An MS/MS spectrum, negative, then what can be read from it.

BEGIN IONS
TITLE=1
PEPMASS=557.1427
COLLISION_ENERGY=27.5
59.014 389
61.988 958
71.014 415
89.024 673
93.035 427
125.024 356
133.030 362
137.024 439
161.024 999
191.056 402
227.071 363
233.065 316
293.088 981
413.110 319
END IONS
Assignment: Ion formula probably C25H30ClO12-. Confidence 0.80.
Assigned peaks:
- 413.110: C18H21O11- (C7H9ClO lost)
- 293.088: C11H17O9-
- 227.071: C14H11O3-
- 191.056: C7H11O6-
- 161.024: C9H5O3-
- 137.024: C7H5O3-
- 133.030: C8H5O2-
- 125.024: C6H5O3-
- 93.035: C6H5O-
- 89.024: C3H5O3-
- 71.014: C3H3O2-
- 59.014: C2H3O2-

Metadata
Source given for the study: Nyssa sinensis
Mass spectrometer: Q Exactive
Data set: Reference metabolome of Nyssa sinensis, several tissues, redundant spectra removed
